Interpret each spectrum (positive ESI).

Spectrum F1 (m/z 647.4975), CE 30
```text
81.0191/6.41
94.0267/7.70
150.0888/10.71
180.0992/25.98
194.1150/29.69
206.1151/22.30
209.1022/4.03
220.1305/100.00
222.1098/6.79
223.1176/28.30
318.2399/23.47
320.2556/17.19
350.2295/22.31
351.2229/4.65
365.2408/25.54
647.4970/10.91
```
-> Tentative composition C36H68N2NaO6+.

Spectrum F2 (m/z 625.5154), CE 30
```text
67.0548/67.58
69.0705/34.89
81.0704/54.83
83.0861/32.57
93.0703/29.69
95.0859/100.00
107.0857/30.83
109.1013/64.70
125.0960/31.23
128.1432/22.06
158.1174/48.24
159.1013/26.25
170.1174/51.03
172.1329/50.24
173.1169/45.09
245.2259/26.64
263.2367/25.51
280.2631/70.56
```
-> Fragments with one fitting formula: 109.1013 C8H13+, 95.0859 C7H11+, 81.0704 C6H9+, 69.0705 C5H9+, 67.0548 C5H7+.

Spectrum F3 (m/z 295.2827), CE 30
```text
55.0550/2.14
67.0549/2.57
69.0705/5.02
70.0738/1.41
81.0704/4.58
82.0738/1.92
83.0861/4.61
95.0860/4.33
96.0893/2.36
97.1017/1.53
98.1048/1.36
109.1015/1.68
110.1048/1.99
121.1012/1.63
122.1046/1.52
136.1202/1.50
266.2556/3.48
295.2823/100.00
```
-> Composition C19H36NO+; not identified further. The selected precursor is its M+1 isotope peak.

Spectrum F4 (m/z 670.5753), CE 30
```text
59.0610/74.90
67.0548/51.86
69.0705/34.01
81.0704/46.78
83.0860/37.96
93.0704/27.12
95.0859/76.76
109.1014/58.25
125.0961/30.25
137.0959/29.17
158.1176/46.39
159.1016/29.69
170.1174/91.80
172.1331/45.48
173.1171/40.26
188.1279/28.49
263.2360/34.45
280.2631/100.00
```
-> Fragments with one fitting formula: 109.1014 C8H13+, 95.0859 C7H11+, 81.0704 C6H9+, 67.0548 C5H7+, 59.0610 C2H7N2+.

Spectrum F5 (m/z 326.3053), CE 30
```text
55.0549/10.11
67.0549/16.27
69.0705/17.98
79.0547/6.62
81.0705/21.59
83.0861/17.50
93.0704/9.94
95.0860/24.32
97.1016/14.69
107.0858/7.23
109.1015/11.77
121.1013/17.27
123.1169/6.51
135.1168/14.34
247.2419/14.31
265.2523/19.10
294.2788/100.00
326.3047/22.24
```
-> Neutral losses: CH4O to 294.2788. Composition C20H40NO2+; not identified further.

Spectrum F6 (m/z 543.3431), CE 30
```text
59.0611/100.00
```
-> Composition C31H47N2O6+; not identified further. Another ion of the same compound would help confirm this.

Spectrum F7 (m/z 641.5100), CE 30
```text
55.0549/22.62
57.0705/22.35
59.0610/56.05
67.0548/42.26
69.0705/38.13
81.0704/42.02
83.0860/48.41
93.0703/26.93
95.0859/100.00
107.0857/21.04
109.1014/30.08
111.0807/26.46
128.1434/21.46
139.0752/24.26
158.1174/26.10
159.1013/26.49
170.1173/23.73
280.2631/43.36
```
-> Fragments: 95.0859 C7H11+, 83.0860 C6H11+, 59.0610 C2H7N2+. Tentative composition C36H69N2O7+.
Structure candidates for C36H68N2O7 [M+H]+, most likely first: 19% CC(C)CCCCCCCCCCCC(=O)OC(CCCCCCCCCCC(C)C)CC(=O)NCC(=O)NC(CO)C(=O)O | 81% other

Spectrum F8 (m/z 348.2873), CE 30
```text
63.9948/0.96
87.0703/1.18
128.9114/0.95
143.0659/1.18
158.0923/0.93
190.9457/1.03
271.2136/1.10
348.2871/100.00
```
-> Composition C20H39NNaO2+; not identified further. Another ion of the same compound would help confirm this.

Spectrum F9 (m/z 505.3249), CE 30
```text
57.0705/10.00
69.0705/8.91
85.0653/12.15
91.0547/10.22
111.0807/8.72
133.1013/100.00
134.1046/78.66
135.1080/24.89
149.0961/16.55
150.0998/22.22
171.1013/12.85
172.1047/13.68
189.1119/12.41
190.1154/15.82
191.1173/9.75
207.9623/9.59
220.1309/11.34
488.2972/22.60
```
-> Fragments with one fitting formula: 133.1013 C10H13+, 91.0547 C7H7+, 85.0653 C5H9O+, 69.0705 C5H9+, 57.0705 C4H9+.

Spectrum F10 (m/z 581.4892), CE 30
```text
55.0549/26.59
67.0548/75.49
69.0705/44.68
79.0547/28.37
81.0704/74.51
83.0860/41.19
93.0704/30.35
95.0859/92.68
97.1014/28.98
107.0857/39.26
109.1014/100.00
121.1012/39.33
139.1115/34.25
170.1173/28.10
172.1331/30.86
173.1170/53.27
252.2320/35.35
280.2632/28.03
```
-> Fragments with one fitting formula: 109.1014 C8H13+, 95.0859 C7H11+, 81.0704 C6H9+, 69.0705 C5H9+, 67.0548 C5H7+.

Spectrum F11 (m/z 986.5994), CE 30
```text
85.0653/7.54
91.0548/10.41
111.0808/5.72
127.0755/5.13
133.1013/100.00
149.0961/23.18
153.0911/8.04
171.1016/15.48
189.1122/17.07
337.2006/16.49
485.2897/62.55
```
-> Likely CCCc1ccc(C2OC(C(O)CO)C3OC(c4ccc(CCC)cc4)OC(CCC)C3O2)cc1 (C29H40O6, [2M+NH4]+). Class: Benzene and substituted derivatives. Another ion of the same compound would help confirm this.

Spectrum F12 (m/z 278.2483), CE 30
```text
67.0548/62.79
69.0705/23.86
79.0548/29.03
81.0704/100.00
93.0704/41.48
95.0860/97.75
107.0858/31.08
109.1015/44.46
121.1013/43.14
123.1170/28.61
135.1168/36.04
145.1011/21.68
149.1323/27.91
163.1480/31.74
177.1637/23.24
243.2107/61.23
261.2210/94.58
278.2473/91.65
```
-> Probably FA 18:3 amide, C18H31NO, as [M+H]+.

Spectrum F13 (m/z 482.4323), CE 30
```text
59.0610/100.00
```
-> Fragments with one fitting formula: 59.0610 C2H7N2+. Formula candidates: C28H56N3O3+ (94% of fragment height).

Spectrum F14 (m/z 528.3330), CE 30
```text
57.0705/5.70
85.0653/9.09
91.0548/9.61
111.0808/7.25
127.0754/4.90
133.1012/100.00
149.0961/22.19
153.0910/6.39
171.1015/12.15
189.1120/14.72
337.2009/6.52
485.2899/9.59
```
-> Assigned ions: 189.1120 C9H17O4+, 149.0961 C10H13O+, 133.1012 C10H13+. Tentative composition C31H46NO6+.

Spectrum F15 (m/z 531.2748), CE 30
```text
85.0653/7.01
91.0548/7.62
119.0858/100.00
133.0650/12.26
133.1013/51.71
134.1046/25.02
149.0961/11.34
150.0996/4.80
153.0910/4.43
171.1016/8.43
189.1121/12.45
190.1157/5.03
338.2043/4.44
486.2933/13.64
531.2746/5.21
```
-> Fragments with one fitting formula: 149.0961 C10H13O+, 133.1013 C10H13+, 119.0858 C9H11+, 91.0548 C7H7+, 85.0653 C5H9O+.

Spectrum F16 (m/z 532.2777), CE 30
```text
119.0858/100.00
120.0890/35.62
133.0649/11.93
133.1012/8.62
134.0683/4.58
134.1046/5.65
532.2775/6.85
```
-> Fragments with one fitting formula: 133.1012 C10H13+, 133.0649 C9H9O+, 119.0858 C9H11+.

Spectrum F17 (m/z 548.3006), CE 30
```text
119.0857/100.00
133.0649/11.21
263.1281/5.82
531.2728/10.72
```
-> Fragments with one fitting formula: 133.0649 C9H9O+, 119.0857 C9H11+.

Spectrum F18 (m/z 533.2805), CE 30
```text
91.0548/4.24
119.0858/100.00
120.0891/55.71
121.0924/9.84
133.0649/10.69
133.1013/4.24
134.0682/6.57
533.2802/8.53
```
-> Fragments with one fitting formula: 133.0649 C9H9O+, 119.0858 C9H11+.

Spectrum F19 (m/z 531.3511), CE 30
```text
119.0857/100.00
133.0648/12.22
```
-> C31H48NO6+; most likely C31H44O6 as [M+NH4]+. No structure assigned. The selected precursor is its M+1 isotope peak.

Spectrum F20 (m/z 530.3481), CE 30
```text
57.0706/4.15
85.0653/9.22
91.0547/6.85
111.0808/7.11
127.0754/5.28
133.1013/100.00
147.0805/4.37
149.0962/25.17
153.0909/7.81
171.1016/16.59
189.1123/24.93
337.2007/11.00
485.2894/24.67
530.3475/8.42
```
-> C31H48NO6+; most likely C31H44O6 as [M+NH4]+. No structure assigned. Class: Benzene and substituted derivatives.

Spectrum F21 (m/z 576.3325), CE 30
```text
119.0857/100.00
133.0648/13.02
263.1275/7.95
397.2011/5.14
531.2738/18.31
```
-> Fragments with one fitting formula: 133.0648 C9H9O+, 119.0857 C9H11+.

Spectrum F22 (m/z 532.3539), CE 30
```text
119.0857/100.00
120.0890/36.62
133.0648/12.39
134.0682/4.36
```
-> Tentative composition C31H48NO6+. The selected precursor is its M+2 isotope peak.

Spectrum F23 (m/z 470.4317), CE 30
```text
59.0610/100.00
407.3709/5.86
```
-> Fragments with one fitting formula: 59.0610 C2H7N2+. Formula candidates: C27H56N3O3+ (70% of fragment height).

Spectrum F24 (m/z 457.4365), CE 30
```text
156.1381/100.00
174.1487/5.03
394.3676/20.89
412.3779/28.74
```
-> Assigned ions: 174.1487 C9H20NO2+, 156.1381 C9H18NO+. Tentative composition C27H57N2O3+.

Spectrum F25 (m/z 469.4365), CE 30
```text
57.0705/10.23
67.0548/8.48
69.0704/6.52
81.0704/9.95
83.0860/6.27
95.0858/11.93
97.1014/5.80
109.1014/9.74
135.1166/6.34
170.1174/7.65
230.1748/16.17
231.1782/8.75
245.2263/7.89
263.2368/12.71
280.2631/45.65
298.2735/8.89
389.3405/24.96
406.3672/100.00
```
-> Fragments with one fitting formula: 109.1014 C8H13+, 95.0858 C7H11+, 81.0704 C6H9+, 67.0548 C5H7+, 57.0705 C4H9+.
